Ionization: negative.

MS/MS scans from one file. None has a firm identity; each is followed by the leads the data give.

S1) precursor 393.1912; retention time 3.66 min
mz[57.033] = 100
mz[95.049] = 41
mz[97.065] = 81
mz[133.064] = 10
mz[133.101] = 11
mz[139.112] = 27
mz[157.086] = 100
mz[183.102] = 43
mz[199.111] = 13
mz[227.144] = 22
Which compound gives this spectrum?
Composition C21H29O7-; not identified further.

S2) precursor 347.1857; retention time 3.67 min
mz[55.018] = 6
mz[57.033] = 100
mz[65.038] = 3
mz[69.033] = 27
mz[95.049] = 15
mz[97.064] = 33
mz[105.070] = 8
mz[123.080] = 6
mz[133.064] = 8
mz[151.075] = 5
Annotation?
C20H27O5-; most likely C20H28O5 as [M-H]-. No structure assigned.

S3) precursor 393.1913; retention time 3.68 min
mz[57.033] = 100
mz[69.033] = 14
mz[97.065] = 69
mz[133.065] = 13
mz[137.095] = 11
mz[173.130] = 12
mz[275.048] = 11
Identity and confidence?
Tentative composition C21H29O7-.

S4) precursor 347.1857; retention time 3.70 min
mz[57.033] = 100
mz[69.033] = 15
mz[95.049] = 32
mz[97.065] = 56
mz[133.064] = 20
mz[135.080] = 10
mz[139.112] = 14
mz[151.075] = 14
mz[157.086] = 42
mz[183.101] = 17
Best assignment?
C20H27O5-; most likely C20H28O5 as [M-H]-. No structure assigned.

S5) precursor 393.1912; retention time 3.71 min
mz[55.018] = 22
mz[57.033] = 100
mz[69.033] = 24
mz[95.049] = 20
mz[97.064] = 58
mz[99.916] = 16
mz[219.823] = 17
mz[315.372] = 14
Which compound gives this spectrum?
Tentative composition C21H29O7-.

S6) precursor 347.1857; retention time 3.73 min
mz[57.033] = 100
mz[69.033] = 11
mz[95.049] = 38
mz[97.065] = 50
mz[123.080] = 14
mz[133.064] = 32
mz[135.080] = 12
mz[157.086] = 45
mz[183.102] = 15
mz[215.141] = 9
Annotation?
C20H27O5-; most likely C20H28O5 as [M-H]-. No structure assigned.

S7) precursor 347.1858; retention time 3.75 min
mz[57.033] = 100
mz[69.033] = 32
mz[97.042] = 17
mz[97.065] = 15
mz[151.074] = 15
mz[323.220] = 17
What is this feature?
Composition C20H27O5-; not identified further. A better scan would help confirm this.

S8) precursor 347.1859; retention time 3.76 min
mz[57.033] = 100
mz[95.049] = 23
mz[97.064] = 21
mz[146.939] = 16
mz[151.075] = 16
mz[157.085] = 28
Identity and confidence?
Composition C20H27O5-; not identified further. A better scan would help confirm this.

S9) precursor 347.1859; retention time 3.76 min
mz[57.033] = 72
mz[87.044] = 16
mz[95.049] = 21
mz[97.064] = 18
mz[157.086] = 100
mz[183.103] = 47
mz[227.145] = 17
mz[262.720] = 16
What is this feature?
Composition C20H27O5-; not identified further. A better scan would help confirm this.

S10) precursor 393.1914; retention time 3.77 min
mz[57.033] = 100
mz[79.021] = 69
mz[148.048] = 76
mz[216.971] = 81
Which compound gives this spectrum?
Composition C21H29O7-; not identified further. A better scan would help confirm this. Some main peaks are unassigned, so the spectrum may be mixed.

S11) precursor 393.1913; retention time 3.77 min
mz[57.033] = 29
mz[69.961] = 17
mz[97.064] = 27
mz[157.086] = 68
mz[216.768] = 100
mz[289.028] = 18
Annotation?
Composition C21H29O7-; not identified further. A better scan would help confirm this. Some main peaks are unassigned, so the spectrum may be mixed.

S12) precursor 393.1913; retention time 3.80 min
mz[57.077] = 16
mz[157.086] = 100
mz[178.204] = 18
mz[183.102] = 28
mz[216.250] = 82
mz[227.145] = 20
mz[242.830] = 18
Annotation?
Tentative composition C21H29O7-.

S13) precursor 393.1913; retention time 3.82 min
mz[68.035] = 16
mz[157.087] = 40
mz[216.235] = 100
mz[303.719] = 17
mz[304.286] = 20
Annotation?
Composition C21H29O7-; not identified further. A better scan would help confirm this. Some main peaks are unassigned, so the spectrum may be mixed.

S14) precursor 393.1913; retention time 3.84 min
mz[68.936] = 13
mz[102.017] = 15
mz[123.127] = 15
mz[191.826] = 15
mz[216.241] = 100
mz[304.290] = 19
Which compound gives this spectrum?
Composition C21H29O7-; not identified further. A better scan would help confirm this. Some main peaks are unassigned, so the spectrum may be mixed.

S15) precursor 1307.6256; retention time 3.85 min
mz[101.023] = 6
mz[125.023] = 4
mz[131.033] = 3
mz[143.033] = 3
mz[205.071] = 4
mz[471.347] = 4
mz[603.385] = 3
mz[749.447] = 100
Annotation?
Composition C62H99O29-; not identified further. Some main peaks are unassigned, so the spectrum may be mixed.

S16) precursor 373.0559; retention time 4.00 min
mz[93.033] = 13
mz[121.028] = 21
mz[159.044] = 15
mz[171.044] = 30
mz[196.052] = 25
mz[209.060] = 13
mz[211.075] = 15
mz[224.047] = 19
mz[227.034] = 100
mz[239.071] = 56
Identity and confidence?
Tentatively Cc1cc(O)c(CO)c2c1C(=O)Oc1c(C)c3c(c(O)c1O2)C(O)OC3=O or a related isomer (C18H14O9, [M-H]-).
Candidates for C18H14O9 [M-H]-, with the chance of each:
  Cc1cc(O)c(CO)c2c1C(=O)Oc1c(C)c3c(c(O)c1O2)C(O)OC3=O 11%
  Connorstictic acid, Cc1cc(O)c(CO)c2c1C(=O)Oc1c(C)c(O)c3c(c1O2)C(O)OC3=O 3%
  something else 86%

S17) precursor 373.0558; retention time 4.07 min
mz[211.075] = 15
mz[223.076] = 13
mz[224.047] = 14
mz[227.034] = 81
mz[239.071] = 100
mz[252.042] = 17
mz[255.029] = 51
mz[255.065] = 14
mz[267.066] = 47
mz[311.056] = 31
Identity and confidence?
Tentatively Cc1cc(O)c(CO)c2c1C(=O)Oc1c(C)c3c(c(O)c1O2)C(O)OC3=O or a related isomer (C18H14O9, [M-H]-). Likely class: Organooxygen compounds.
Candidates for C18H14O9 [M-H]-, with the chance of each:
  Cc1cc(O)c(CO)c2c1C(=O)Oc1c(C)c3c(c(O)c1O2)C(O)OC3=O 43%
  Connorstictic acid, Cc1cc(O)c(CO)c2c1C(=O)Oc1c(C)c(O)c3c(c1O2)C(O)OC3=O 16%
  something else 41%

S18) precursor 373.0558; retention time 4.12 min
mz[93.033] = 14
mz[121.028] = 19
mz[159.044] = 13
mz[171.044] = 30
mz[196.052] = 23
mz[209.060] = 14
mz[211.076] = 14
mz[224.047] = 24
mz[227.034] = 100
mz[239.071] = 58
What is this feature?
Tentatively Cc1cc(O)c(CO)c2c1C(=O)Oc1c(C)c3c(c(O)c1O2)C(O)OC3=O or a related isomer (C18H14O9, [M-H]-).
Candidates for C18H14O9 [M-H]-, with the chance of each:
  Cc1cc(O)c(CO)c2c1C(=O)Oc1c(C)c3c(c(O)c1O2)C(O)OC3=O 11%
  Connorstictic acid, Cc1cc(O)c(CO)c2c1C(=O)Oc1c(C)c(O)c3c(c1O2)C(O)OC3=O 3%
  something else 86%

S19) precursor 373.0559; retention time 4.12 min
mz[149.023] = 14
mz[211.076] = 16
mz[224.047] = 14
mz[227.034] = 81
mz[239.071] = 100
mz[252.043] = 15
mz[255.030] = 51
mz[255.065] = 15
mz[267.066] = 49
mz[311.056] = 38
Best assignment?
Tentatively Cc1cc(O)c(CO)c2c1C(=O)Oc1c(C)c3c(c(O)c1O2)C(O)OC3=O or a related isomer (C18H14O9, [M-H]-). Likely class: Organooxygen compounds.
Candidates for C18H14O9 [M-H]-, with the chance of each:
  Cc1cc(O)c(CO)c2c1C(=O)Oc1c(C)c3c(c(O)c1O2)C(O)OC3=O 43%
  Connorstictic acid, Cc1cc(O)c(CO)c2c1C(=O)Oc1c(C)c(O)c3c(c1O2)C(O)OC3=O 16%
  something else 41%

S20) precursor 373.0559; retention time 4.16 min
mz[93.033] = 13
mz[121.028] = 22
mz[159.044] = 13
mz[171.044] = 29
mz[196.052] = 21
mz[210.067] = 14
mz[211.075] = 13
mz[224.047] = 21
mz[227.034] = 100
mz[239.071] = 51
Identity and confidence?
Tentatively Cc1cc(O)c(CO)c2c1C(=O)Oc1c(C)c3c(c(O)c1O2)C(O)OC3=O or a related isomer (C18H14O9, [M-H]-).
Candidates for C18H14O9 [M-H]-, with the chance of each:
  Cc1cc(O)c(CO)c2c1C(=O)Oc1c(C)c3c(c(O)c1O2)C(O)OC3=O 11%
  Connorstictic acid, Cc1cc(O)c(CO)c2c1C(=O)Oc1c(C)c(O)c3c(c1O2)C(O)OC3=O 3%
  something else 86%

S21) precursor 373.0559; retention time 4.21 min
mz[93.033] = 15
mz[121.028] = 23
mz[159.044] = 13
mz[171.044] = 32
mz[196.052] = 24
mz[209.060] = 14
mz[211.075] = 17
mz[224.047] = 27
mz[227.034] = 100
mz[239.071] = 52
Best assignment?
Tentatively Cc1cc(O)c(CO)c2c1C(=O)Oc1c(C)c3c(c(O)c1O2)C(O)OC3=O or a related isomer (C18H14O9, [M-H]-).
Candidates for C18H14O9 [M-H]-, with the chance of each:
  Cc1cc(O)c(CO)c2c1C(=O)Oc1c(C)c3c(c(O)c1O2)C(O)OC3=O 11%
  Connorstictic acid, Cc1cc(O)c(CO)c2c1C(=O)Oc1c(C)c(O)c3c(c1O2)C(O)OC3=O 3%
  something else 86%

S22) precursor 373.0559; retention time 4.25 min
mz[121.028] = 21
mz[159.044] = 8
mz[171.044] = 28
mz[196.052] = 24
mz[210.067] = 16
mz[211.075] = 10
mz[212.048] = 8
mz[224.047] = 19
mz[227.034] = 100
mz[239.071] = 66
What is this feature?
Tentatively Cc1cc(O)c(CO)c2c1C(=O)Oc1c(C)c3c(c(O)c1O2)C(O)OC3=O or a related isomer (C18H14O9, [M-H]-).
Candidates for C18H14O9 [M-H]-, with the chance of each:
  Cc1cc(O)c(CO)c2c1C(=O)Oc1c(C)c3c(c(O)c1O2)C(O)OC3=O 11%
  Connorstictic acid, Cc1cc(O)c(CO)c2c1C(=O)Oc1c(C)c(O)c3c(c1O2)C(O)OC3=O 3%
  something else 86%

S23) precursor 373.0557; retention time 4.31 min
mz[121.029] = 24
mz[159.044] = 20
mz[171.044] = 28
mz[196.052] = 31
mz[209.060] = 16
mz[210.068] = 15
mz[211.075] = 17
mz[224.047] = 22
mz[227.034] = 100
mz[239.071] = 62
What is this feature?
Tentatively Cc1cc(O)c(CO)c2c1C(=O)Oc1c(C)c3c(c(O)c1O2)C(O)OC3=O or a related isomer (C18H14O9, [M-H]-).
Candidates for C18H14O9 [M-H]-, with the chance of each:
  Cc1cc(O)c(CO)c2c1C(=O)Oc1c(C)c3c(c(O)c1O2)C(O)OC3=O 11%
  Connorstictic acid, Cc1cc(O)c(CO)c2c1C(=O)Oc1c(C)c(O)c3c(c1O2)C(O)OC3=O 3%
  something else 86%

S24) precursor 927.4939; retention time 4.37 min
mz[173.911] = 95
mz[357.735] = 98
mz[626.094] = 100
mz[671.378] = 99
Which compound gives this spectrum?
Tentative composition C47H75O18-. A better scan would help confirm this. Some main peaks are unassigned, so the spectrum may be mixed.

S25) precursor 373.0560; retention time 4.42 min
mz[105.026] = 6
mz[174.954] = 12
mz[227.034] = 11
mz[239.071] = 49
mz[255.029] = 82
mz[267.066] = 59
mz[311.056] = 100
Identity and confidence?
C18H13O9-; most likely C18H14O9 as [M-H]-. No structure assigned.
Candidates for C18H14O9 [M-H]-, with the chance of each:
  Cc1cc(O)c(CO)c2c1C(=O)Oc1c(C)c3c(c(O)c1O2)C(O)OC3=O 5%
  Connorstictic acid, Cc1cc(O)c(CO)c2c1C(=O)Oc1c(C)c(O)c3c(c1O2)C(O)OC3=O 5%
  something else 90%

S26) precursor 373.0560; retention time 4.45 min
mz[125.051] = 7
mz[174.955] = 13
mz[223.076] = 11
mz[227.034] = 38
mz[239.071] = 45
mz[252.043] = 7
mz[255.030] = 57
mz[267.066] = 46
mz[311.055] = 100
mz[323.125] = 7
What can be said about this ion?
Tentatively Cc1cc(O)c(CO)c2c1C(=O)Oc1c(C)c3c(c(O)c1O2)C(O)OC3=O or a related isomer (C18H14O9, [M-H]-). Likely class: Organooxygen compounds.
Candidates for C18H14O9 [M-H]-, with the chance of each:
  Cc1cc(O)c(CO)c2c1C(=O)Oc1c(C)c3c(c(O)c1O2)C(O)OC3=O 43%
  Connorstictic acid, Cc1cc(O)c(CO)c2c1C(=O)Oc1c(C)c(O)c3c(c1O2)C(O)OC3=O 16%
  something else 41%

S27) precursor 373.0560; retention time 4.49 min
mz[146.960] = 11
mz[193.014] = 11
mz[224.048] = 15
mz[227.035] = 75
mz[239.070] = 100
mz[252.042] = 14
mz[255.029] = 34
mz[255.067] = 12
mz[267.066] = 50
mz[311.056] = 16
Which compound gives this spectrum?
Tentatively Cc1cc(O)c(CO)c2c1C(=O)Oc1c(C)c3c(c(O)c1O2)C(O)OC3=O or a related isomer (C18H14O9, [M-H]-). Likely class: Organooxygen compounds.
Candidates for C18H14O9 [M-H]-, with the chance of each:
  Cc1cc(O)c(CO)c2c1C(=O)Oc1c(C)c3c(c(O)c1O2)C(O)OC3=O 43%
  Connorstictic acid, Cc1cc(O)c(CO)c2c1C(=O)Oc1c(C)c(O)c3c(c1O2)C(O)OC3=O 16%
  something else 41%

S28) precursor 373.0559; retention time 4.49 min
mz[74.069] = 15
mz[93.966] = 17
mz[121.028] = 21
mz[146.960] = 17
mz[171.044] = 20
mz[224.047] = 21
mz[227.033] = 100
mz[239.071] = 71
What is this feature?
Composition C18H13O9-; not identified further. A better scan would help confirm this.

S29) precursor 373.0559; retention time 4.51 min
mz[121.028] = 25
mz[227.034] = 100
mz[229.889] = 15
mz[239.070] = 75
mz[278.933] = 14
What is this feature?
Tentative composition C18H13O9-.

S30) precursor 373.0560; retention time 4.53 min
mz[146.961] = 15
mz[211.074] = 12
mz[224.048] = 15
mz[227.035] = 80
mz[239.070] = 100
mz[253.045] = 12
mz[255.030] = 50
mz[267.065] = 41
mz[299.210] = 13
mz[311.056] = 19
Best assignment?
Tentatively Cc1cc(O)c(CO)c2c1C(=O)Oc1c(C)c3c(c(O)c1O2)C(O)OC3=O or a related isomer (C18H14O9, [M-H]-). Likely class: Organooxygen compounds.
Candidates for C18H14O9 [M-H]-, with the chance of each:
  Cc1cc(O)c(CO)c2c1C(=O)Oc1c(C)c3c(c(O)c1O2)C(O)OC3=O 43%
  Connorstictic acid, Cc1cc(O)c(CO)c2c1C(=O)Oc1c(C)c(O)c3c(c1O2)C(O)OC3=O 16%
  something else 41%

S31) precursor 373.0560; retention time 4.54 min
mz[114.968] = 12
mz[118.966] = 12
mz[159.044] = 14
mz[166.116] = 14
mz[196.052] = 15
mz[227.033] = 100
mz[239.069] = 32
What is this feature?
Composition C18H13O9-; not identified further. A better scan would help confirm this.

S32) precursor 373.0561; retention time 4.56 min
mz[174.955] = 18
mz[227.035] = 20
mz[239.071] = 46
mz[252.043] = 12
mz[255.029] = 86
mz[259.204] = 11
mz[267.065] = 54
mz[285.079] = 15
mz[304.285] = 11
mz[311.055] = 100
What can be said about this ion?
C18H13O9-; most likely C18H14O9 as [M-H]-. No structure assigned.
Candidates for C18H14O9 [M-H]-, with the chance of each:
  Cc1cc(O)c(CO)c2c1C(=O)Oc1c(C)c3c(c(O)c1O2)C(O)OC3=O 5%
  Connorstictic acid, Cc1cc(O)c(CO)c2c1C(=O)Oc1c(C)c(O)c3c(c1O2)C(O)OC3=O 5%
  something else 90%

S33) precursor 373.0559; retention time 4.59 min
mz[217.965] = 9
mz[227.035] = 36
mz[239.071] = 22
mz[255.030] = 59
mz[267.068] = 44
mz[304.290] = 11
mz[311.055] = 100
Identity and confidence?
C18H13O9-; most likely C18H14O9 as [M-H]-. No structure assigned.

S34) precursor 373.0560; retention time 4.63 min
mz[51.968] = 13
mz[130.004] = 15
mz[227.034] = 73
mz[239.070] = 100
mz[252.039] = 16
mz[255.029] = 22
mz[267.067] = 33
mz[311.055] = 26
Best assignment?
Composition C18H13O9-; not identified further. Likely class: Organooxygen compounds.
